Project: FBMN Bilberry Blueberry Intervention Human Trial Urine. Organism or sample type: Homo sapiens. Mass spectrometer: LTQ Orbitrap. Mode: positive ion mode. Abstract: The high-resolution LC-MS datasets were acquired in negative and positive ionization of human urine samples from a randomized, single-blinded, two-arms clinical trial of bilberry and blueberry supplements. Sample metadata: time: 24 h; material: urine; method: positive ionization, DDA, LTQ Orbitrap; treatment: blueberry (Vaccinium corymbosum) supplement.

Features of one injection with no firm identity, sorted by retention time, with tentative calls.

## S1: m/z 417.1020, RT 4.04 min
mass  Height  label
127.9472  70
127.9583  84
128.0020  84
128.0451  71
143.0291  81
183.1127  153
191.1327  104
191.1782  93
191.2045  83
191.2159  115
195.0646  107  C10H11O4+
223.0596  371  C11H11O5+
229.1179  434
241.0703  999  C11H13O6+
262.8250  97
307.6734  88
316.0768  64
343.2791  95
Interpretation: Tentative composition C17H21O12+.

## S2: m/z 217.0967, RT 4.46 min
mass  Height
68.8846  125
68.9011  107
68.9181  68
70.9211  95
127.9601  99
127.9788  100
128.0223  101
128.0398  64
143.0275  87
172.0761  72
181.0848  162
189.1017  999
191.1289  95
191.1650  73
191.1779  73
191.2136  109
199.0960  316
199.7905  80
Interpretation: C12H13N2O2+; most likely C12H12N2O2 as [M+H]+. No structure assigned. Some main peaks are unassigned, so the spectrum may be mixed.

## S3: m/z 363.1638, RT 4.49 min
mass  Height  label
123.1163  49  C9H15+
127.9373  47
127.9791  80
128.0111  45
128.0317  64
143.0316  60
151.1116  270  C10H15O+
169.1219  999  C10H17O2+
171.1377  90  C10H19O2+
187.1326  208  C10H19O3+
191.1301  57
191.1664  78
191.2191  64
262.8251  68
327.1421  71  C16H23O7+ loss of 2 H2O
343.2802  62
345.1543  80  C16H25O8+ loss of H2O
348.9118  45
Interpretation: Tentative composition C16H27O9+.

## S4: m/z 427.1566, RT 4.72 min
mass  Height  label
127.9543  68
127.9729  55
127.9818  42
127.9979  51
128.0123  49
128.0353  43
128.0581  46
150.0766  77
191.1222  63
191.1392  43  C11H20NaO+
191.1571  50
191.1713  42
191.1997  70
199.7887  40
262.8176  65
295.1144  999  C13H20NaO6+
343.2715  57
353.2588  54
Interpretation: Tentative composition C18H28NaO10+. A better scan would help confirm this.

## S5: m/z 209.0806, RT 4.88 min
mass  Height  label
68.8791  194
68.8828  110
68.8879  105
68.9053  103
68.9210  110
70.9209  91
127.9507  107
127.9593  109
127.9985  108
128.0312  111
128.0459  129
128.1073  96
143.0272  150
149.0591  457  C9H9O2+ loss of C2H4O2
191.0698  999  C11H11O3+ loss of H2O
191.1261  119
191.1473  119
191.1785  115
Interpretation: C11H13O4+; most likely C11H12O4 as [M+H]+. No structure assigned.

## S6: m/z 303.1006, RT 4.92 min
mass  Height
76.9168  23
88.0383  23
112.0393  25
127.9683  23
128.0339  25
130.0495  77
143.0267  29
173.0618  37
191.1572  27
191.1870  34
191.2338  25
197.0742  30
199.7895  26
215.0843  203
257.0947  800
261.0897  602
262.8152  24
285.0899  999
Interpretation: Neutral losses: H2O to 285.0899, C2H2O to 261.0897, CH2O2 to 257.0947. Formula candidates: C20H15O3+, score 0.54; C12H19N2O5S+, score 0.45. Under C20H15O3+: main product ions: 285.0899 C20H13O2+, 261.0897 C18H13O2+, 257.0947 C19H13O+, 215.0843 C17H11+. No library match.

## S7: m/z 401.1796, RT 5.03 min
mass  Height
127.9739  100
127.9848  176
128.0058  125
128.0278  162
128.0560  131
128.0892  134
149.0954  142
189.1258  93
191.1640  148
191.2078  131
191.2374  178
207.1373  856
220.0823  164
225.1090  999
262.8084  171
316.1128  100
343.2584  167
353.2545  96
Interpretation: Tentative composition C19H29O9+. A better scan would help confirm this. Some main peaks are unassigned, so the spectrum may be mixed.

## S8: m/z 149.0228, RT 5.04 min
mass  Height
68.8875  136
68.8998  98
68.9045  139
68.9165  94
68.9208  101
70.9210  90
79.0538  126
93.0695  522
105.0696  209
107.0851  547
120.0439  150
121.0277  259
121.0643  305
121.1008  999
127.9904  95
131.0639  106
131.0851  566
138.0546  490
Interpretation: Tentative composition C8H5O3+. A better scan would help confirm this. Some main peaks are unassigned, so the spectrum may be mixed.

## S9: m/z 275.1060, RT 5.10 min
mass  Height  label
68.8818  42
68.8859  53
68.9036  44
116.0702  999  C5H10NO2+
127.9303  46
127.9708  41
128.0166  49  C5H6NOS+
128.0647  39
143.0246  57
191.0939  51
191.1124  40
191.1289  52
191.2122  40
199.7925  40
212.1640  213
247.1110  206  C10H19N2O3S+ loss of CO
257.1161  40
262.8061  49
Interpretation: C11H19N2O4S+; most likely C11H18N2O4S as [M+H]+. No structure assigned. Class: Carboxylic acids and derivatives. A better scan would help confirm this.
Ranked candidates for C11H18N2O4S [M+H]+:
- 0.14 CSCCC(NC=O)C(=O)N1CCCC1C(=O)O (in silico)
- 0.86 none of these

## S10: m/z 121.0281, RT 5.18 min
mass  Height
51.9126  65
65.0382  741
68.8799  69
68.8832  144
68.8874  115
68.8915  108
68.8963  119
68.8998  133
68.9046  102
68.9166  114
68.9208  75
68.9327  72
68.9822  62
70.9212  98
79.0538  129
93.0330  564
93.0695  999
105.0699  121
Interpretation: Composition C7H5O2+; not identified further. Some main peaks are unassigned, so the spectrum may be mixed.

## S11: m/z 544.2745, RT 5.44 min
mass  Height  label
143.0296  119
191.1446  97
191.1682  53
191.1852  74
191.2233  94
199.7909  58
262.8046  92
297.1849  127  C20H25O2+
307.6734  73
315.1953  194  C20H27O3+
315.9760  49
316.2891  48
333.2066  136
343.2550  60
351.2160  999  C20H31O5+
467.2087  188
474.9254  83
527.2527  50
Interpretation: C26H42NO11+; most likely C26H38O11 as [M+NH4]+. No structure assigned.

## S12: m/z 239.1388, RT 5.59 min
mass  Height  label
68.8855  54
68.9024  44
68.9110  32
127.9645  36
127.9740  39
128.0060  38
128.0581  36
134.0959  999  C9H12N+
143.0223  37
156.9671  32
179.1168  71  C10H15N2O+ loss of C2H4O2
191.1489  41
191.1894  39
191.2238  42
193.1327  94  C11H17N2O+ loss of CH2O2
197.1279  500  C10H17N2O2+ loss of C2H2O
203.1171  33
221.1279  316  C12H17N2O2+ loss of H2O
Interpretation: C12H19N2O3+; most likely C12H18N2O3 as [M+H]+. No structure assigned.
Ranked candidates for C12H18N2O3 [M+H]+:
- 0.18 CC(=O)NC(CCCCn1cccc1)C(=O)O (in silico)
- 0.82 none of these

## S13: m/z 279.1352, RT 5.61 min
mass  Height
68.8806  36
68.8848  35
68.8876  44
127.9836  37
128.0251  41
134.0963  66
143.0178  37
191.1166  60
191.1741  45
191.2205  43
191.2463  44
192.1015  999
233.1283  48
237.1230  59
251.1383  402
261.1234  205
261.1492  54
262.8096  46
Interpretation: Neutral losses: H2O to 261.1234. Formula: undetermined. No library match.

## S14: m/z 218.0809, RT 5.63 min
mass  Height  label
68.8852  53
68.8930  71
68.9018  55
68.9180  42
70.9210  50
127.9471  65
127.9547  48
127.9767  48
127.9870  51
128.0397  54
143.0199  51
172.0752  999  C11H10NO+ loss of CH2O2
191.1042  54
191.1242  59
191.1622  52
191.1985  56
191.2410  47
199.7901  46
Interpretation: C12H12NO3+; most likely C12H11NO3 as [M+H]+. No structure assigned. A better scan would help confirm this.

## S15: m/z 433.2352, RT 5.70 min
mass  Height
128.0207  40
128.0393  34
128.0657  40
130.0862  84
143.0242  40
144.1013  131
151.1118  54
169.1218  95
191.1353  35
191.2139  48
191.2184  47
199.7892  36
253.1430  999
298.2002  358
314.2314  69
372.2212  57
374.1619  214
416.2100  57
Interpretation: Neutral losses: C3H9N to 374.1619. Formula candidates: C20H37N2O6S+, score 0.26. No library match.

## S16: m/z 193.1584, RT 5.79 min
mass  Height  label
68.8784  29
68.9142  28
95.0849  28
119.0851  158  C9H11+ loss of C4H10O
127.9663  27
128.0416  28
133.1006  200  C10H13+ loss of C3H8O
135.1164  74  C10H15+ loss of C3H6O
143.0350  33
147.1165  45  C11H15+ loss of C2H6O
149.0592  66
151.0749  131
165.0905  124
175.0744  58
175.1109  118
175.1475  999  C13H19+ loss of H2O
191.1381  28
191.2442  29
Interpretation: C13H21O+; most likely C13H20O as [M+H]+. No structure assigned.
Ranked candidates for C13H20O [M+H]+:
- 0.09 2,5,5,8a-tetramethyl-3,8-dihydro-2H-chromene, CC1CC=C2C(C)(C)C=CCC2(C)O1
- 0.07 Edulan II, CC1CC=C2C(C)(C)CC=CC2(C)O1
- 0.06 2,9,10-trimethyl-6-methylidene-1-oxaspiro[4.5]dec-7-ene, C=C1C=CC(C)C(C)C12CCC(C)O2
- 0.78 none of these

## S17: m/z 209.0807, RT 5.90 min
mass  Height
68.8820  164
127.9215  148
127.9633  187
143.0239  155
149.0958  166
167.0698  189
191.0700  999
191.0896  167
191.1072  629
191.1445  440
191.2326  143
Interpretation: C11H13O4+; most likely C11H12O4 as [M+H]+. No structure assigned. Some main peaks are unassigned, so the spectrum may be mixed.

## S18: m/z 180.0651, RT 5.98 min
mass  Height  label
68.8832  33
68.8906  33
76.9171  31
105.0330  999  C7H5O+ loss of C2H5NO2
127.9017  59
127.9118  60
127.9323  48
127.9425  30
127.9554  54
127.9694  47
127.9863  31
128.0158  50
128.0589  36
129.0143  28
134.0598  37
143.0275  61
162.0546  246  C9H8NO2+ loss of H2O
173.0628  73
Interpretation: Tentatively Hippuric acid, O=C(O)CNC(=O)c1ccccc1 (C9H9NO3, [M+H]+). A better scan would help confirm this.
Ranked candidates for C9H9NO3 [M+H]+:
- 0.70 Hippuric acid, O=C(O)CNC(=O)c1ccccc1
- 0.30 none of these

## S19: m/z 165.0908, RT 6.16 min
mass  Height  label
68.8841  62
68.8915  86
68.9002  62
68.9083  63
70.9211  71
105.0334  75  C7H5O+ loss of C3H8O
109.1007  211  C8H13+ loss of C2O2
119.0851  151  C9H11+ loss of CH2O2
127.9273  59
127.9404  63
127.9584  93
128.0060  61
128.0118  66
137.0956  999  C9H13O+ loss of CO
143.0275  114
147.0430  70
147.0795  126  C10H11O+ loss of H2O
147.1162  80
Interpretation: C10H13O2+; most likely C10H12O2 as [M+H]+. No structure assigned.

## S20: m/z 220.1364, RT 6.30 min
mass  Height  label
51.9209  44
68.8870  68
68.8918  65
70.9210  61
127.9092  51
127.9182  77
127.9599  58
127.9833  52
128.0040  45
128.0318  59
143.0232  65
173.0596  48
191.0640  64
191.0828  60
191.1406  48
191.1638  71
191.1835  54
203.1094  999  C10H19O2S+ loss of NH3
Interpretation: Tentative composition C10H22NO2S+.

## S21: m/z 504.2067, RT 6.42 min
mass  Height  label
127.9220  28
127.9457  25
127.9639  38
127.9935  28
128.0151  28
143.0249  36
185.0809  28
191.0833  27
191.1100  36
191.1434  45  C13H19O+
191.1949  42
197.0800  161  C10H13O4+
262.8154  33
293.1379  999  C16H21O5+
311.1484  43  C16H23O6+
343.2720  33
467.2284  91
474.8978  34
Interpretation: C22H34NO12+; most likely C22H30O12 as [M+NH4]+. No structure assigned. A better scan would help confirm this.

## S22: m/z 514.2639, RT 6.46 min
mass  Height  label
143.0244  102
191.0860  59  C15H11+
191.1011  81
191.1389  107
191.1955  69
191.2162  67
191.2342  60
257.1890  162  C18H25O+
262.8074  79
285.1846  124  C19H25O2+
303.1952  999  C19H27O3+
316.1815  73
321.2057  384  C19H29O4+
338.2337  69
343.2546  71
467.2090  193
474.8882  87
479.2273  163  C25H35O9+ loss of H2O + NH3
Interpretation: C25H40NO10+; most likely C25H36O10 as [M+NH4]+. No structure assigned.

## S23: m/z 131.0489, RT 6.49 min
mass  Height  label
68.8827  71
68.8867  49
68.8915  78
68.8955  52
68.8995  56
68.9077  48
68.9130  39
68.9241  42
70.9209  51
103.0538  999  C8H7+ loss of CO
127.9451  61
127.9541  47
127.9590  48
127.9880  69
128.0038  77
128.0266  48
128.0615  51
128.1035  44
Interpretation: Tentative composition C9H7O+.

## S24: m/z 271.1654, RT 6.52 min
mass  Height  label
83.0600  19
84.0440  82  C4H6NO+
101.0704  73  C4H9N2O+
125.0957  166  C8H13O+
127.9550  18
129.0654  321  C5H9N2O2+
130.0493  416  C5H8NO3+
142.1221  43  C8H16NO+
143.0291  24
147.0759  187  C5H11N2O3+
191.1911  20
191.2452  18
225.1587  32
226.1436  30
253.1019  33
253.1545  183  C13H21N2O3+ loss of H2O
253.1945  48
254.1380  999  C13H20NO4+ loss of NH3
Interpretation: Probably FA 8:1 amide of glutamine, C13H22N2O4, as [M+H]+.

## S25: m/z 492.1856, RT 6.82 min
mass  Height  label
127.9489  45
127.9606  51
128.0164  58
143.0286  49
173.0653  62
191.1324  65
191.1618  61
191.2088  60
262.8100  41
279.1706  106
299.1273  999  C18H19O4+
316.1985  53
343.2639  52
353.1921  92
467.2169  115
474.9160  39
475.1588  167  C24H27O10+ loss of NH3
480.7319  148
Interpretation: Tentative composition C24H30NO10+.
